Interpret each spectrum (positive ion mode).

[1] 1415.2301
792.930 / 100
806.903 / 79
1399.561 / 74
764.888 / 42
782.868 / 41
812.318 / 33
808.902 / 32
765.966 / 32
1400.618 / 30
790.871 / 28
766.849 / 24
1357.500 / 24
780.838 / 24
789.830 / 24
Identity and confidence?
Best ion formula, uncertain: C98H160NO4+. This ion alone may not settle the call. Some main peaks are unassigned, so the spectrum may be mixed. Observed at 72.0 min.

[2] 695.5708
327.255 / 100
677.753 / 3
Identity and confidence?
Composition C47H76NaO2+; not identified further. A better scan would help confirm this. Observed at 71.8 min.

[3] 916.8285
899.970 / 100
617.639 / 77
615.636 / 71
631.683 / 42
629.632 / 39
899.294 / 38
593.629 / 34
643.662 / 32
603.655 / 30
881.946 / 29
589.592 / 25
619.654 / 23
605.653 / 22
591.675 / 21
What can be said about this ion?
Best ion formula, uncertain: C58H110NO6+. Observed at 71.7 min.

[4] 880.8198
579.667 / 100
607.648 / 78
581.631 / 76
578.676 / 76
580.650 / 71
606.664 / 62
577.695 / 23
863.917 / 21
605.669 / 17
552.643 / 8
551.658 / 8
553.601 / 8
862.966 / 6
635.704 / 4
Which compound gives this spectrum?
Best ion formula, uncertain: C55H108NO6+. What was isolated is the M+2 isotope of that ion. Observed at 71.7 min.

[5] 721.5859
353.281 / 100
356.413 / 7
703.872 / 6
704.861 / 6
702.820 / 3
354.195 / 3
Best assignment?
Tentatively the lipid CE 22:5 (C49H78O2, [M+Na]+). A better scan would help confirm this. Observed at 71.9 min.

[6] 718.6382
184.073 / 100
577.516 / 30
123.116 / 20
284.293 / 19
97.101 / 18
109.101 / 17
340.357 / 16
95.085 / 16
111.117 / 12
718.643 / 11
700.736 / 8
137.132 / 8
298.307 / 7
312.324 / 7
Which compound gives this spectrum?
Small ions: 137.132 C10H17+, 123.116 C9H15+, 111.117 C8H15+, 109.101 C8H13+, 97.101 C7H13+, 95.085 C7H11+. Formula: undetermined. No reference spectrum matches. Observed at 71.8 min.

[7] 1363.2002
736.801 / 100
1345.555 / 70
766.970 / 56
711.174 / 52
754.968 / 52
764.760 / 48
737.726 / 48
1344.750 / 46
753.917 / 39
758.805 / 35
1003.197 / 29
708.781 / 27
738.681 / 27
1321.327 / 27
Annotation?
Composition C94H156NO4+; not identified further. This ion alone may not settle the call. Some main peaks are unassigned, so the spectrum may be mixed. Observed at 71.8 min.

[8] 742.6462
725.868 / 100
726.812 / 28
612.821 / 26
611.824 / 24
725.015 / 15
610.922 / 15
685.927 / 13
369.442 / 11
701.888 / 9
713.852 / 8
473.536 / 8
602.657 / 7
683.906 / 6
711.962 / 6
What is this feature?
Composition C51H84NO2+; not identified further. A better scan would help confirm this. Observed at 72.0 min.

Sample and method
Sample origin: Homo sapiens
Mass spectrometer: LTQ Orbitrap Velos
This injection: time: 0 h; method: lipidomics LC-MS/MS, HSST3 column, positive mode; treatment: mock infection (control); material: primary lung fibroblasts
Title: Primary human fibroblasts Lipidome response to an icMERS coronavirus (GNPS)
